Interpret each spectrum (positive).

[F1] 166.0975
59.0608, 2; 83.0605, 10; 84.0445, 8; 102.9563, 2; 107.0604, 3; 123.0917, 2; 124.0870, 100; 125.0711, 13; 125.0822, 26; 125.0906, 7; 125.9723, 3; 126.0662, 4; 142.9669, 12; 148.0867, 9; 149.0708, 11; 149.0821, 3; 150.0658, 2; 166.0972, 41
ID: Likely formula C8H11N3O ([M+H]+, ion C8H12N3O+). Retention 9.2 min.
Chance of each structure for C8H11N3O [M+H]+: N-(2,5-dimethylpyrimidin-4-yl)acetamide, CC(=O)Nc1nc(C)ncc1C (in silico) 0.09; CC(=O)Nc1cnc(C)nc1C (in silico) 0.04; CC(=O)Nc1nc(C)cnc1C (in silico) 0.04; none of these 0.83
Peak formulas, by exact mass: 83.0605 = C4H7N2+; 84.0445 = C4H6NO+; 124.0870 = C6H10N3+; 125.0711 = C6H9N2O+; 126.0662 = C5H8N3O+; 148.0867 = C8H10N3+; 149.0708 = C8H9N2O+; 166.0972 = precursor

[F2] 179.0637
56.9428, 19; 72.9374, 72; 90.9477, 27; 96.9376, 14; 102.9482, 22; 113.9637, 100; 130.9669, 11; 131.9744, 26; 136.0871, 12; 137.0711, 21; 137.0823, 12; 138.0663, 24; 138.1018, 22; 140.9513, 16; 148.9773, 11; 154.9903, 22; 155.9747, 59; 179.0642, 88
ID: Not annotated. Retention 9.2 min.

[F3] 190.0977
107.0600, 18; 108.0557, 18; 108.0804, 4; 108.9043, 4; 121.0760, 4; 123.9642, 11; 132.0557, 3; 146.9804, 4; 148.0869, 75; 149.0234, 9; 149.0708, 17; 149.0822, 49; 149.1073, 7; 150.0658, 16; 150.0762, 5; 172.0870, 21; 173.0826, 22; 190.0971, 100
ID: Likely formula C10H11N3O ([M+H]+, ion C10H12N3O+). Retention 9.2 min.
Chance of each structure for C10H11N3O [M+H]+: Cc1cc(C)n2c(=O)cc(C)nc2n1 (in silico) 0.10; none of these 0.90
Peak formulas, by exact mass: 107.0600 = C6H7N2+; 108.0557 = C5H6N3+; 108.0804 = C7H10N+; 121.0760 = C7H9N2+; 132.0557 = C7H6N3+; 148.0869 = C8H10N3+; 149.0708 = C8H9N2O+; 150.0658 = C7H8N3O+; 172.0870 = C10H10N3+; 190.0971 = precursor

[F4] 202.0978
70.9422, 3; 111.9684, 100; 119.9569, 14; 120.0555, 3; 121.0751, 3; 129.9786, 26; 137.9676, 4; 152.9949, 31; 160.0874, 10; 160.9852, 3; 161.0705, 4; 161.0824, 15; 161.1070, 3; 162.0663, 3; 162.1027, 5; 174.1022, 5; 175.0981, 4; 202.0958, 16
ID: Small ions: 174.1022 C10H12N3+, 162.1027 C9H12N3+. Retention 9.2 min.

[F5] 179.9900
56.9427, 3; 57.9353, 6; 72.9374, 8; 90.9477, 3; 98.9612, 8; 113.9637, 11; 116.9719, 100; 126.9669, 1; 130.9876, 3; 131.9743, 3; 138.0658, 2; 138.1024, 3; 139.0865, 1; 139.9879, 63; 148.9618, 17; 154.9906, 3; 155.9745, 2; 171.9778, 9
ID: Reads as inorganic or metal-containing ion. Retention 9.2 min.

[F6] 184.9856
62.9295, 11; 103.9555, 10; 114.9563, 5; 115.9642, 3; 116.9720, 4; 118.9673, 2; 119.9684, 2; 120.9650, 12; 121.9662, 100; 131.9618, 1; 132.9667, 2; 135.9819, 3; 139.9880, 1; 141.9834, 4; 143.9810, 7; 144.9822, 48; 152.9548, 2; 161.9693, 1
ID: Reads as inorganic or metal-containing ion. Retention 9.2 min.

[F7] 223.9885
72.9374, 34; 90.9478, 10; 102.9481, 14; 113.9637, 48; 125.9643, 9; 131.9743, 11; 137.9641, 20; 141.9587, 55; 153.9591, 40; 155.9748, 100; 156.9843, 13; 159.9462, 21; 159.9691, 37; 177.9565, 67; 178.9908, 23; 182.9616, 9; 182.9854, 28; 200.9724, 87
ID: Reads as inorganic or metal-containing ion. Retention 9.3 min.

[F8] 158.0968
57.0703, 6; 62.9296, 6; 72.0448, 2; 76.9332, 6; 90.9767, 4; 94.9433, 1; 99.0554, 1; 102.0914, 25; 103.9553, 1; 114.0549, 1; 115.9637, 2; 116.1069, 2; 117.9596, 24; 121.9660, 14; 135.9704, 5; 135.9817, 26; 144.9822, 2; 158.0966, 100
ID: Not annotated. Retention 9.3 min.

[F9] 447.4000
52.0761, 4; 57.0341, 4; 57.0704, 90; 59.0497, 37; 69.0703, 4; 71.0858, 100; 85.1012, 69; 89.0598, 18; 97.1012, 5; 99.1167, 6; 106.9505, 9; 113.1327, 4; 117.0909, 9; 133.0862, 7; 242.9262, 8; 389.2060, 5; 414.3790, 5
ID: Small ions: 133.0862 C6H13O3+, 99.1167 C7H15+, 97.1012 C7H13+, 89.0598 C4H9O2+, 85.1012 C6H13+, 71.0858 C5H11+, 59.0497 C3H7O+, 57.0704 C4H9+. Often a marker: 89.0598 (polyethylene glycol unit); isomers are possible. Tentative formulas, best first: C33H51+ (score 0.29, explains 55%). Retention 9.3 min.

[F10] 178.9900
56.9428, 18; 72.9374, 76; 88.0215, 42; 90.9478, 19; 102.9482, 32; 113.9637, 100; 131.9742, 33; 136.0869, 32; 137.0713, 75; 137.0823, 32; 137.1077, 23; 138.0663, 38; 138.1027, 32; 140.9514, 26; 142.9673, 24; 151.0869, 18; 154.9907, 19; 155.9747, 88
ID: Reads as inorganic or metal-containing ion. Retention 9.3 min.

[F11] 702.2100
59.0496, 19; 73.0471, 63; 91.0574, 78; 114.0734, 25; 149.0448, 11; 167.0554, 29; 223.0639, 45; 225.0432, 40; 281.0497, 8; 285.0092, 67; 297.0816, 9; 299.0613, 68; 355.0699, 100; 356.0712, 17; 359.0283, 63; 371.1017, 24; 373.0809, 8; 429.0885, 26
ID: Reads as siloxane background ion. Retention 9.3 min.

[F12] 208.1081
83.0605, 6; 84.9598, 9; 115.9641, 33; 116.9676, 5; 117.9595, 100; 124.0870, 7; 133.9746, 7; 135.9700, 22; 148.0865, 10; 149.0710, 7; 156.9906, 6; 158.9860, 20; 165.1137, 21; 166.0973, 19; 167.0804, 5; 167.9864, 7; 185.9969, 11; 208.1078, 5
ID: Best ion formula, uncertain: C10H14N3O2+. This ion alone may not settle the call. Some main peaks are unassigned, so the spectrum may be mixed. Retention 9.3 min.

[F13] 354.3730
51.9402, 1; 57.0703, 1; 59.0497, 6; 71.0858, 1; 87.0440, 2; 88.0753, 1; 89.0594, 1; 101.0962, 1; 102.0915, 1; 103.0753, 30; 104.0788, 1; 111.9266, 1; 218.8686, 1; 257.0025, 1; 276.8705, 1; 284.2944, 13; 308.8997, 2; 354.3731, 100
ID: The ion is C23H48NO+. Retention 9.3 min.

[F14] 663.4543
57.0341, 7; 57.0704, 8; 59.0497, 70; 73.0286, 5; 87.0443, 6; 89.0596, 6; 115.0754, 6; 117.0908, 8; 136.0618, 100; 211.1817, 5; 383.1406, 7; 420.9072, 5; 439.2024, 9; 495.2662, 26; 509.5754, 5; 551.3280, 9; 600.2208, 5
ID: Best ion formula, uncertain: C42H64O4P+. A better scan would help confirm this. Some main peaks are unassigned, so the spectrum may be mixed. Retention 9.3 min.

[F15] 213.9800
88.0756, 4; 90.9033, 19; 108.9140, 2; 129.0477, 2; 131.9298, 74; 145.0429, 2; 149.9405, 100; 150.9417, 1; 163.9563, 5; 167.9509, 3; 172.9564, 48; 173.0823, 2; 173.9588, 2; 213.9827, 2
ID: Reads as inorganic or metal-containing ion. Retention 9.4 min.

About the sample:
Instrument: Q Exactive
Study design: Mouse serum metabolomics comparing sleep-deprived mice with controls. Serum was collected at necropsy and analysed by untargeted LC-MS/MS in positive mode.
Run type: blank
Method: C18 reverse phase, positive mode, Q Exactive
Title: ONR Primary - plasma
